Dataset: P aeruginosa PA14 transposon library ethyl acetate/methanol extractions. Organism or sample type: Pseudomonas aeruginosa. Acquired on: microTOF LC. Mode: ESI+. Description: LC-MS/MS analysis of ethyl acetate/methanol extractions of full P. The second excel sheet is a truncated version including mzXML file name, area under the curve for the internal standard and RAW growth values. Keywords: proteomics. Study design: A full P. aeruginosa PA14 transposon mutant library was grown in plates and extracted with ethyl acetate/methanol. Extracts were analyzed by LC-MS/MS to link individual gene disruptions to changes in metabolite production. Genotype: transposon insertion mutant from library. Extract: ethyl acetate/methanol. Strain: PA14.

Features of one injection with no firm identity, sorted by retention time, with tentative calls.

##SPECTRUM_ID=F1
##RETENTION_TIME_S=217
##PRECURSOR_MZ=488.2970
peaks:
mz:173.0418 ab:93 (C5H10NaO5+)
mz:227.1989 ab:86 (C14H27O2+)
mz:256.1704 ab:97 (C17H22NO+)
mz:261.1834 ab:107
mz:322.1815 ab:93
mz:334.1900 ab:104
mz:337.2499 ab:118
mz:387.2261 ab:76
mz:413.2713 ab:152 (C26H37O4+ loss of H6NNaO2)
mz:414.2866 ab:69
mz:419.2313 ab:73
mz:470.2857 ab:332 (C26H41NNaO5+ loss of H2O)
mz:471.2829 ab:83
mz:488.2967 ab:1000 (precursor)
END
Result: [M+Na]+ of C26H43NO6; probably glycocholic acid, CC(CCC(=O)NCC(=O)O)C1CCC2C3C(O)CC4CC(O)CCC4(C)C3CC(O)C12C or a near isomer. This scan alone may not settle the call.
Candidates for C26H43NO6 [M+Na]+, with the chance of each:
- glycocholic acid, CC(CCC(=O)NCC(=O)O)C1CCC2C3C(O)CC4CC(O)CCC4(C)C3CC(O)C12C (0.29)
- glycohyocholic acid, CC(CCC(=O)NCC(=O)O)C1CCC2C3C(O)C(O)C4CC(O)CCC4(C)C3CCC12C (0.09)
- CC(CCC(=O)NCC(=O)O)C1CCC2C3(O)CCC4CC(O)CCC4(C)C3CC(O)C12C (0.04)
- CC(CCC(=O)O)C1CCC2C3C(O)CC4CC(OC(=O)CN)CCC4(C)C3CC(O)C12C (0.03)
- something else (0.55)

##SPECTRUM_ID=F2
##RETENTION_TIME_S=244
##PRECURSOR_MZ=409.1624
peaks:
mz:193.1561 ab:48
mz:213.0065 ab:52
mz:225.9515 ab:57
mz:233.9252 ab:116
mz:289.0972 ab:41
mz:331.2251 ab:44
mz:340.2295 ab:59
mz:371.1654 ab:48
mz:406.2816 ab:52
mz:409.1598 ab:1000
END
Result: Ion formula probably C22H26NaO6+. This ion alone may not settle the call.

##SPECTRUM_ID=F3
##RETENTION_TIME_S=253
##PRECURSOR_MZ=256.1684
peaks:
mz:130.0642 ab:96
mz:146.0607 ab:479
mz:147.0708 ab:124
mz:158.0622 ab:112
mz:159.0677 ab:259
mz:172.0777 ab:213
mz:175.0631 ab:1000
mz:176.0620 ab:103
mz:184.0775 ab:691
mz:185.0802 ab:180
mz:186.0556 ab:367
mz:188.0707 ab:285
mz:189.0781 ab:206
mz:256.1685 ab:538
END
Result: Ion formula probably C17H22NO+. This scan alone may not settle the call. Some main peaks are unassigned, so the spectrum may be mixed.

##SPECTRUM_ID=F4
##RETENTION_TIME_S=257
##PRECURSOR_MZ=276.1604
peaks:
mz:146.0625 ab:58
mz:147.0684 ab:140
mz:158.0590 ab:52 (C10H8NO+)
mz:159.0663 ab:360
mz:162.0574 ab:99
mz:175.0639 ab:765
mz:176.0657 ab:190
mz:186.0970 ab:120
mz:188.0710 ab:149 (C11H10NO2+ loss of C5H12O)
mz:200.1089 ab:63 (C13H14NO+ loss of C3H8O2)
mz:202.0862 ab:90 (C12H12NO2+ loss of C4H10O)
mz:273.2029 ab:93
mz:274.1838 ab:1000
mz:276.1634 ab:212
END
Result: Ion C16H22NO3+, likely [M+H]+ of C16H21NO3; structure open. Class: Quinolines and derivatives. This scan alone may not settle the call.
Candidates, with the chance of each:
- 2-heptyl-1,3-dihydroxyquinolin-4-one, CCCCCCCc1c(O)c(=O)c2ccccc2n1O as [M+H]+ (0.13)
- 1-hydroxy-2-(7-hydroxyheptyl)quinolin-1-ium-4-ol, OCCCCCCCc1cc(O)c2ccccc2[n+]1O as [M+H]+ (0.10)
- 3-hydroxy-2-(7-hydroxyheptyl)-1H-quinolin-4-one, OCCCCCCCc1nc2ccccc2c(O)c1O as [M+H]+ (in silico) (0.09)
- something else (0.68)

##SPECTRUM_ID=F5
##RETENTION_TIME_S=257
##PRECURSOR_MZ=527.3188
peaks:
mz:169.0491 ab:72 (C8H9O4+)
mz:211.1266 ab:101
mz:212.9605 ab:70
mz:258.1846 ab:142
mz:270.1850 ab:1000
mz:271.1982 ab:50
mz:272.1963 ab:53
mz:311.1010 ab:118
mz:353.3340 ab:84
mz:359.1931 ab:48
mz:381.2545 ab:130
mz:387.2017 ab:55
mz:527.3124 ab:185
END
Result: [M+Na]+ of C26H48O9; a weak lead is Rha-C10-C10, CCCCCCCC(CC(=O)O)OC(=O)CC(CCCCCCC)OC1OC(C)C(O)C(O)C1O or something close to it. This scan alone may not settle the call.
Candidates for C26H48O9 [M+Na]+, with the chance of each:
- Rha-C10-C10, CCCCCCCC(CC(=O)O)OC(=O)CC(CCCCCCC)OC1OC(C)C(O)C(O)C1O (0.63)
- something else (0.37)

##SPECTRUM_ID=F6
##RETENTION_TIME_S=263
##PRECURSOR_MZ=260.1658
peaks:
mz:146.0603 ab:79 (C9H8NO+)
mz:147.0683 ab:68
mz:162.0563 ab:19 (C9H8NO2+ loss of C7H14)
mz:174.0499 ab:36
mz:175.0629 ab:389
mz:176.0678 ab:58
mz:186.0548 ab:142
mz:187.0590 ab:73
mz:188.0714 ab:158 (C11H10NO2+ loss of C5H12)
mz:189.0750 ab:36
mz:202.0832 ab:15
mz:203.0830 ab:15
mz:258.1512 ab:89
mz:260.1658 ab:1000 (precursor)
END
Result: Ion C16H22NO2+, likely [M+H]+ of C16H21NO2; structure open. This scan alone may not settle the call.
Candidates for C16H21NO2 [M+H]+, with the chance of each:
- 2-heptyl-3-hydroxy-4(1H)-Quinolone, CCCCCCCc1nc2ccccc2c(O)c1O (0.17)
- something else (0.83)

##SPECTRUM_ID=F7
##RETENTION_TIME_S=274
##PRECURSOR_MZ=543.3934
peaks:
mz:186.0912 ab:47 (C12H12NO+)
mz:260.1754 ab:51
mz:270.1833 ab:651 (C18H24NO+)
mz:271.1894 ab:181
mz:272.2012 ab:1000 (C18H26NO+)
mz:273.2097 ab:187
mz:274.2255 ab:63
mz:288.2020 ab:130
mz:289.2064 ab:49
mz:360.1240 ab:47
mz:370.7735 ab:49
mz:411.0761 ab:57
mz:417.1465 ab:53
mz:419.1799 ab:55
END
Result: Ion formula probably C36H51N2O2+.

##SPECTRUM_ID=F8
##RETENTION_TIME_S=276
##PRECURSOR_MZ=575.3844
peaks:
mz:227.1031 ab:76 (C10H15N2O4+)
mz:274.2084 ab:62
mz:286.2028 ab:65 (C15H28NO4+)
mz:288.1969 ab:1000 (C18H26NO2+)
mz:289.2018 ab:149
mz:298.2043 ab:87
mz:300.2137 ab:73 (C16H30NO4+)
mz:305.0706 ab:89
mz:338.9380 ab:84
mz:357.1662 ab:87
mz:363.8589 ab:92
mz:387.3520 ab:62
mz:428.2061 ab:79
mz:533.2708 ab:70
END
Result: Ion C36H51N2O4+, likely [2M+H]+ of C18H25NO2; structure open. Class: Quinolines and derivatives. This ion alone may not settle the call.
